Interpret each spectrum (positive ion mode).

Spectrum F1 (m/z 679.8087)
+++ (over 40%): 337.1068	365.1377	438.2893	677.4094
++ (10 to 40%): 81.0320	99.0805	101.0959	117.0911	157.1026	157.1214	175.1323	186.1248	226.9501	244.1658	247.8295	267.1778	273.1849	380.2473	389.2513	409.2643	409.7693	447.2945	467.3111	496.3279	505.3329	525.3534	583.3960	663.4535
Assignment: Small ions: 117.0911 C6H13O2+, 101.0959 C6H13O+, 99.0805 C6H11O+. Retention 619 s.

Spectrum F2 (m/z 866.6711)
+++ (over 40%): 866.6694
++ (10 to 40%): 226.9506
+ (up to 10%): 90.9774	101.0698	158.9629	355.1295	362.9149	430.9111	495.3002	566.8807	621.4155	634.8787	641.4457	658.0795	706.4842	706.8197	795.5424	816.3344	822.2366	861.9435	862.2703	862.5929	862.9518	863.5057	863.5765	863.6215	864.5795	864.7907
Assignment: Best ion formula, uncertain: C48H93NNaO10+. Another ion of the same compound would help confirm this. Retention 637 s.

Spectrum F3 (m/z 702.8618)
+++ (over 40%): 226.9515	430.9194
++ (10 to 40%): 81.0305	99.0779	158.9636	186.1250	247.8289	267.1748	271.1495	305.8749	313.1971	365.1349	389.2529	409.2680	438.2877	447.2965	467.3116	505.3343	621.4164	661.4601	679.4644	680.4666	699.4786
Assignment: Reads as salt cluster ion (C10H6O16F6Na9+). A better scan would help confirm this. Retention 633 s.

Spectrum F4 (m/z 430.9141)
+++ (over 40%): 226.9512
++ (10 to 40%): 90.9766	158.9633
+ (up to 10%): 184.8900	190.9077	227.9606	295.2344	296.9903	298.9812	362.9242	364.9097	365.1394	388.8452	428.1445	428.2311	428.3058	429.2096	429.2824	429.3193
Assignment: Likely inorganic or metal-containing ion. Retention 604 s.

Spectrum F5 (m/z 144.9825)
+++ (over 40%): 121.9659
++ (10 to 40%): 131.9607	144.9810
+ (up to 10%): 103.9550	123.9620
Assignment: Likely inorganic or metal-containing ion. Retention 624 s.

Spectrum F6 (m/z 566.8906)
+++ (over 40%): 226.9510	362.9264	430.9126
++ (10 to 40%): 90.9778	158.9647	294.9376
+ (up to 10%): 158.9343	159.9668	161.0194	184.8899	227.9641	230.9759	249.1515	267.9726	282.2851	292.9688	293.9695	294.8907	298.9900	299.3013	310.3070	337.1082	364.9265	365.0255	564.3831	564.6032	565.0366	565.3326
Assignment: Likely inorganic or metal-containing ion. Retention 622 s.

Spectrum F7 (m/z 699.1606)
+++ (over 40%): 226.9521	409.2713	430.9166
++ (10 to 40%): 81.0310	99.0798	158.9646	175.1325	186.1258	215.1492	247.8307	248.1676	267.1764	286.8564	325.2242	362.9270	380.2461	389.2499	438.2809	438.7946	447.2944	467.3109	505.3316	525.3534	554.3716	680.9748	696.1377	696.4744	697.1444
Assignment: Unassigned. Retention 632 s.

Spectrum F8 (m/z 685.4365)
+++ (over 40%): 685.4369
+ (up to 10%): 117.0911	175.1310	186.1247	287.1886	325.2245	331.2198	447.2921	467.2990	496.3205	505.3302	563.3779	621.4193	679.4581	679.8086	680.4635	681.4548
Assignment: Best ion formula, uncertain: C42H63NaO4P+. Another ion of the same compound would help confirm this. Retention 614 s.

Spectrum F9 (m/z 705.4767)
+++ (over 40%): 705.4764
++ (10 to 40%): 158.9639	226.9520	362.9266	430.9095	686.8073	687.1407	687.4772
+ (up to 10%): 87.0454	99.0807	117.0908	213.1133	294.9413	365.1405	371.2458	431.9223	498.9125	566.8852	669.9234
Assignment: Small ions: 117.0908 C6H13O2+, 99.0807 C6H11O+. Retention 625 s.

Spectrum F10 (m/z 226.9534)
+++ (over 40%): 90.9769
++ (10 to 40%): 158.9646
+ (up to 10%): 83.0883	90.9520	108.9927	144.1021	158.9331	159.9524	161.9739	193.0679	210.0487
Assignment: Reads as salt cluster ion (C3HO4F3Na3+). Retention 645 s.

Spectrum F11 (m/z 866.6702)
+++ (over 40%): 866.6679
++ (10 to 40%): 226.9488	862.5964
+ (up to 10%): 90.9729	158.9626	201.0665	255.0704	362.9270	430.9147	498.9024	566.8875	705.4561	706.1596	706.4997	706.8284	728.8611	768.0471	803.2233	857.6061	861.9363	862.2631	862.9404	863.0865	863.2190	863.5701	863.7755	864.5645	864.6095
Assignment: Best ion formula, uncertain: C48H93NNaO10+. Another ion of the same compound would help confirm this. Retention 635 s.

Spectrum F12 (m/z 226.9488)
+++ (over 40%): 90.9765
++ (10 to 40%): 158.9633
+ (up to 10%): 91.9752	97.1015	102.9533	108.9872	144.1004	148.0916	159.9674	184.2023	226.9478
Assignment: Likely inorganic or metal-containing ion. A better scan would help confirm this. Retention 636 s.

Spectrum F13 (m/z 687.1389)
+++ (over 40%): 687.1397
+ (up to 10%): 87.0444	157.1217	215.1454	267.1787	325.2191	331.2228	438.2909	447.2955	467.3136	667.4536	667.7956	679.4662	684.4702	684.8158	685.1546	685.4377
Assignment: Small ions: 157.1217 C9H17O2+, 87.0444 C4H7O2+. Retention 612 s.

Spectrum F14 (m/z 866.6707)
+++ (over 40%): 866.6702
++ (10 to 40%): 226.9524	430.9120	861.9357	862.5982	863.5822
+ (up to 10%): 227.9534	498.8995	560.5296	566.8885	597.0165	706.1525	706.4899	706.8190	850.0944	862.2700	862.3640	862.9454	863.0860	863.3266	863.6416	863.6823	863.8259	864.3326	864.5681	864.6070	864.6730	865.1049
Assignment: Best ion formula, uncertain: C48H93NNaO10+. Another ion of the same compound would help confirm this. Retention 634 s.

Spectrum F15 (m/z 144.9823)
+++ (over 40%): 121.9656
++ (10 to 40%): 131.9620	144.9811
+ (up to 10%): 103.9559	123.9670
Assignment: Likely inorganic or metal-containing ion. Retention 604 s.

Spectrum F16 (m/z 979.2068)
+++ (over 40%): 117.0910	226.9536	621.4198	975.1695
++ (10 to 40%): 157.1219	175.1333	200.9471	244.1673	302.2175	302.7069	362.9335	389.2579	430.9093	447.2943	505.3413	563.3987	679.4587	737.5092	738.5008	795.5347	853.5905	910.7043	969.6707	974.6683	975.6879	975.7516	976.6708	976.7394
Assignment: Small ions: 157.1219 C9H17O2+, 117.0910 C6H13O2+. Retention 603 s.

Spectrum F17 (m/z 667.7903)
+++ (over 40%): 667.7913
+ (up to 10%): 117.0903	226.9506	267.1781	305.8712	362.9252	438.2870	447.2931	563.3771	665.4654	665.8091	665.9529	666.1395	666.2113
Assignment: Likely inorganic or metal-containing ion. A better scan would help confirm this. Retention 599 s.

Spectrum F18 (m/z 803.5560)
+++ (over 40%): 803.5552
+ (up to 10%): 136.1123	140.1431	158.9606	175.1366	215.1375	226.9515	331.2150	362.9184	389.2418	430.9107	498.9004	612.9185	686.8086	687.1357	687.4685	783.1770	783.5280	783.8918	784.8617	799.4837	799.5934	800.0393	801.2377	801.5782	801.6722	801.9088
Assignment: Small ions: 140.1431 C9H18N+, 136.1123 C9H14N+. Retention 618 s.

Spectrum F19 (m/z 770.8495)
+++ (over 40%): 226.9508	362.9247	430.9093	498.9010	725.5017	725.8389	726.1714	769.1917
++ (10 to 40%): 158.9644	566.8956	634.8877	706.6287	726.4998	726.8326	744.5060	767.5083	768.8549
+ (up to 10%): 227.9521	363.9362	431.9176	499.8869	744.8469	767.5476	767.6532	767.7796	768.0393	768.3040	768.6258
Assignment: Reads as salt cluster ion (C11H7O18F6Na10+). A better scan would help confirm this. Retention 650 s.

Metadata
Organism or sample type: Homo sapiens
MS platform: maXis
Preparation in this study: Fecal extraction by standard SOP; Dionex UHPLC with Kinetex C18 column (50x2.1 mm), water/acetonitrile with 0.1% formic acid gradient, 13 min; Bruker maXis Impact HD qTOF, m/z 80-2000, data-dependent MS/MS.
Sample metadata: material: feces
Study: Danone fermentation study
Accession: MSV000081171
